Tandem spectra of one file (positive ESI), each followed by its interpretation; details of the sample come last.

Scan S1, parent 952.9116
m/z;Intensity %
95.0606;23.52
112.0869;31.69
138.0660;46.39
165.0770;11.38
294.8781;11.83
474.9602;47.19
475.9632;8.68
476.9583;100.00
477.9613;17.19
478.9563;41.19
The ion at 476.9583 would be the monomer if this is a proton-bound dimer. Small ions: 138.0660 C6H8N3O+, 112.0869 C5H10N3+, 95.0606 C5H7N2+. Formula: undetermined. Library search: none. Eluted at 3.5 min.

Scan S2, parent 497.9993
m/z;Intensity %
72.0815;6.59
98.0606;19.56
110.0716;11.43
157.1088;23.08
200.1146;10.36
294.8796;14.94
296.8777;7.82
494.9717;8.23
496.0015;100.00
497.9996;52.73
Small ions: 98.0606 C5H8NO+, 72.0815 C4H10N+. Formula: undetermined. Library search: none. Eluted at 4.5 min.

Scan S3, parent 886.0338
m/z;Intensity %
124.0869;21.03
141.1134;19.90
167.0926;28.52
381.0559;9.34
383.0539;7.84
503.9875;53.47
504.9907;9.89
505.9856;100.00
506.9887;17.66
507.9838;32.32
Small ions: 141.1134 C6H13N4+, 124.0869 C6H10N3+. Formula: undetermined. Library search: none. Eluted at 5.1 min.

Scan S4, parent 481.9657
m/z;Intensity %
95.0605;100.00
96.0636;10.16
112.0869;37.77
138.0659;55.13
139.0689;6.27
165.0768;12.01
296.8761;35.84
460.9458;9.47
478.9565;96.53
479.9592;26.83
Small ions: 138.0659 C6H8N3O+, 112.0869 C5H10N3+, 95.0605 C5H7N2+. Formula: undetermined. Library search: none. Eluted at 3.5 min.

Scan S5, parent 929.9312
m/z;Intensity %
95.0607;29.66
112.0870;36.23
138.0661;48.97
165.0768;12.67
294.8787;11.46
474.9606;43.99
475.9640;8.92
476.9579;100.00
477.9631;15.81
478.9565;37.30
Small ions: 138.0661 C6H8N3O+, 112.0870 C5H10N3+, 95.0607 C5H7N2+. Formula: undetermined. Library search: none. Eluted at 3.5 min.

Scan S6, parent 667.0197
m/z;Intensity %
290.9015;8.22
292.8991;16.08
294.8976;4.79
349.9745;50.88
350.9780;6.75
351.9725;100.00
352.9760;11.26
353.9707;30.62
Reads as inorganic or metal-containing ion. Eluted at 4.2 min.

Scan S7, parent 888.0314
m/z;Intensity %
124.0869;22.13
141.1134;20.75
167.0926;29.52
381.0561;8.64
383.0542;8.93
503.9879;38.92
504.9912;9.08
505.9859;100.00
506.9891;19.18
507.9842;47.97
Small ions: 141.1134 C6H13N4+, 124.0869 C6H10N3+. Formula: undetermined. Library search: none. Eluted at 5.2 min.

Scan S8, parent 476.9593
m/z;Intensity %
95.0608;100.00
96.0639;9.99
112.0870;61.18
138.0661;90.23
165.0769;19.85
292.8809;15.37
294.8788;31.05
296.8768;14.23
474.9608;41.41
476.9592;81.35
Small ions: 138.0661 C6H8N3O+, 112.0870 C5H10N3+, 95.0608 C5H7N2+. Formula: undetermined. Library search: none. Eluted at 4.1 min.

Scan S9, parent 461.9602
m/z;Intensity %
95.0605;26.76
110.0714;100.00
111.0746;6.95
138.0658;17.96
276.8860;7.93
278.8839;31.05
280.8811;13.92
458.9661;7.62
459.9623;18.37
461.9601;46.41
Small ions: 138.0658 C6H8N3O+, 110.0714 C5H8N3+, 95.0605 C5H7N2+. Formula: undetermined. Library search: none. Eluted at 5.4 min.

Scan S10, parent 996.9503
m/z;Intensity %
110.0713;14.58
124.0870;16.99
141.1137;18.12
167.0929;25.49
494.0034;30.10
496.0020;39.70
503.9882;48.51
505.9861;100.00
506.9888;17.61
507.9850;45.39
Small ions: 124.0870 C6H10N3+, 110.0713 C5H8N3+. Formula: undetermined. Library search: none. Eluted at 4.9 min.

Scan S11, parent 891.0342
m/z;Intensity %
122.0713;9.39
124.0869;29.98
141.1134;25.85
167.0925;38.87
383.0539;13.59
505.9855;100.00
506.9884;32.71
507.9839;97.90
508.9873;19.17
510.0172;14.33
Small ions: 141.1134 C6H13N4+, 124.0869 C6H10N3+, 122.0713 C6H8N3+. Formula: undetermined. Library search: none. Eluted at 5.1 min.

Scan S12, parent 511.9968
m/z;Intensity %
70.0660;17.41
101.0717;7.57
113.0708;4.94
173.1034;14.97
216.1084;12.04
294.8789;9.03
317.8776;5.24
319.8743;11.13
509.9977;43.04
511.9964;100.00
Small ions: 173.1034 C6H13N4O2+, 113.0708 C5H9N2O+, 101.0717 C4H9N2O+, 70.0660 C4H8N+. Formula: undetermined. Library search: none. Eluted at 3.8 min.

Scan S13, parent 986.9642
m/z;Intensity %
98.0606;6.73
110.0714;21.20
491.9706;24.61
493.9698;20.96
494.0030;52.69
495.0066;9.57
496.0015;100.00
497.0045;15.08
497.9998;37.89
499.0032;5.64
Small ions: 110.0714 C5H8N3+, 98.0606 C5H8NO+. Formula: undetermined. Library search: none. Eluted at 4.8 min.

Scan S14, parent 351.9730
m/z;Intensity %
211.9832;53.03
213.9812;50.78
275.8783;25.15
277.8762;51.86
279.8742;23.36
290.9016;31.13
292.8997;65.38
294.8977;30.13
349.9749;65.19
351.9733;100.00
Reads as inorganic or metal-containing ion. Eluted at 3.9 min.

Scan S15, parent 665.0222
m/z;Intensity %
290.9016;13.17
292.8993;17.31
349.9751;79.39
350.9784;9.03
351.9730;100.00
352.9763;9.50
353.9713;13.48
Reads as inorganic or metal-containing ion. Eluted at 4.2 min.

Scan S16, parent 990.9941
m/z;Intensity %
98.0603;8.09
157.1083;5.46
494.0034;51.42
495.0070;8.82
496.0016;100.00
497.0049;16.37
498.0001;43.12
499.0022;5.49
The ion at 496.0016 would be the monomer if this is a proton-bound dimer. Small ions: 157.1083 C6H13N4O+, 98.0603 C5H8NO+. Formula: undetermined. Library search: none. Eluted at 5.0 min.

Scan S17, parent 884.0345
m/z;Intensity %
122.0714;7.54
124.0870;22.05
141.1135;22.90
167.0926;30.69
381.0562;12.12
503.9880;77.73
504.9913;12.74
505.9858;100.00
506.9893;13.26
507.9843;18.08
Small ions: 141.1135 C6H13N4+, 124.0870 C6H10N3+, 122.0714 C6H8N3+. Formula: undetermined. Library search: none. Eluted at 5.2 min.

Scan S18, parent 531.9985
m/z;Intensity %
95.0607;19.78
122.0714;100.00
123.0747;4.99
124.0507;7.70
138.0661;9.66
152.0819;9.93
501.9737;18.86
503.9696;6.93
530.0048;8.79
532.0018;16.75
Small ions: 152.0819 C7H10N3O+, 138.0661 C6H8N3O+, 124.0507 C5H6N3O+, 122.0714 C6H8N3+, 95.0607 C5H7N2+. Formula: undetermined. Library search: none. Eluted at 5.6 min.

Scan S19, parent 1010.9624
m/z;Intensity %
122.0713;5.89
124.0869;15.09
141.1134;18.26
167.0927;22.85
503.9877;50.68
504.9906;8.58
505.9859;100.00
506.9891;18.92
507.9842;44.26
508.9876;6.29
The ion at 505.9859 would be the monomer if this is a proton-bound dimer. Small ions: 141.1134 C6H13N4+, 124.0869 C6H10N3+, 122.0713 C6H8N3+. Formula: undetermined. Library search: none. Eluted at 5.0 min.

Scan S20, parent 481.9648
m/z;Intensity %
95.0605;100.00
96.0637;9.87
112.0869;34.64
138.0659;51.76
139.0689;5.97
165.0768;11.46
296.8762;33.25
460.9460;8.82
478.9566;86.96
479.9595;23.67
Small ions: 138.0659 C6H8N3O+, 112.0869 C5H10N3+, 95.0605 C5H7N2+. Formula: undetermined. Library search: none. Eluted at 4.1 min.

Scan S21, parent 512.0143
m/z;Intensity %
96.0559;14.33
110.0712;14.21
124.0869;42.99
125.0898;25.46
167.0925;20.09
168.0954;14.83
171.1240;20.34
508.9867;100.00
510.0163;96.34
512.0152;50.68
Small ions: 171.1240 C7H15N4O+, 124.0869 C6H10N3+, 110.0712 C5H8N3+. Formula: undetermined. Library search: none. Eluted at 4.9 min.

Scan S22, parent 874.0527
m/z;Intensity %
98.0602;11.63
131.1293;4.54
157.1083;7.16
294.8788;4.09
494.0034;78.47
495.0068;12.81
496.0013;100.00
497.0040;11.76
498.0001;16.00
Small ions: 157.1083 C6H13N4O+, 98.0602 C5H8NO+. Formula: undetermined. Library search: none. Eluted at 5.1 min.

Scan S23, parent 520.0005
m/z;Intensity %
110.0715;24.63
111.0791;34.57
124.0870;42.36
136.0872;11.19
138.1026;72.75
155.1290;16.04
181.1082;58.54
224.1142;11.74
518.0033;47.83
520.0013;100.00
Small ions: 155.1290 C7H15N4+, 138.1026 C7H12N3+, 124.0870 C6H10N3+. Formula: undetermined. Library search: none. Eluted at 5.2 min.

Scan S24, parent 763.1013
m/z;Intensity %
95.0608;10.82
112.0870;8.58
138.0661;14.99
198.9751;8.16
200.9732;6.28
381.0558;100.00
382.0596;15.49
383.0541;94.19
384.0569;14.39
Small ions: 138.0661 C6H8N3O+, 112.0870 C5H10N3+, 95.0608 C5H7N2+. Formula: undetermined. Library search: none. Eluted at 5.2 min.

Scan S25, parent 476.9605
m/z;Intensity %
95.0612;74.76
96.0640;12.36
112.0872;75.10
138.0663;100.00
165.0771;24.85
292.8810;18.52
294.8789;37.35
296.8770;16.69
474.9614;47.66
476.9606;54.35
Small ions: 138.0663 C6H8N3O+, 95.0612 C5H7N2+. Formula: undetermined. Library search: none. Eluted at 3.6 min.

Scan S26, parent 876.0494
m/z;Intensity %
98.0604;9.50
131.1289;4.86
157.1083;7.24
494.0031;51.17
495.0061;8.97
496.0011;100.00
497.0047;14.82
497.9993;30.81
Small ions: 157.1083 C6H13N4O+, 98.0604 C5H8NO+. Formula: undetermined. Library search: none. Eluted at 5.0 min.

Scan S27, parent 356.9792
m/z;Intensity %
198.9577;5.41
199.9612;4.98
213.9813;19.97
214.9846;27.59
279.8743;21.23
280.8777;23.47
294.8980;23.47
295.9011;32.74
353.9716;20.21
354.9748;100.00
Reads as inorganic or metal-containing ion. Eluted at 4.4 min.

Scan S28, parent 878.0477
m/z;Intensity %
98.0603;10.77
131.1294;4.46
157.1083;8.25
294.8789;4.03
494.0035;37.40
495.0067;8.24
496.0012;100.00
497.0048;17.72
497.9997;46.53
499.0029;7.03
Small ions: 157.1083 C6H13N4O+, 98.0603 C5H8NO+. Formula: undetermined. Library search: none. Eluted at 5.0 min.

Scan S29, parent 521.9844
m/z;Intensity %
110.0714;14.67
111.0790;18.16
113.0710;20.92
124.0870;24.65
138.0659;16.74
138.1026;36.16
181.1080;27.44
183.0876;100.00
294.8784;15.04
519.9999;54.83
Small ions: 138.1026 C7H12N3+, 138.0659 C6H8N3O+, 124.0870 C6H10N3+, 113.0710 C5H9N2O+. Formula: undetermined. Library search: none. Eluted at 4.9 min.

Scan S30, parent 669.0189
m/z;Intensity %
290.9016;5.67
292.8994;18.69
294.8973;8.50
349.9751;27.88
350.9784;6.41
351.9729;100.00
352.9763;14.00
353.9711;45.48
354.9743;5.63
Reads as inorganic or metal-containing ion. Eluted at 4.3 min.

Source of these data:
Organism or sample type: Verongula (sponge)
Study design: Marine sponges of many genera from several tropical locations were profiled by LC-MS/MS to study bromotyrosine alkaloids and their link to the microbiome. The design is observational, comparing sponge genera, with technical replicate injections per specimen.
This injection: extract: dichloromethane-methanol (1:1); material: frozen sponge tissue; method: C18 reversed phase, positive ESI, Bruker ImpactII Qq-TOF; setting: Florida Keys
Dataset: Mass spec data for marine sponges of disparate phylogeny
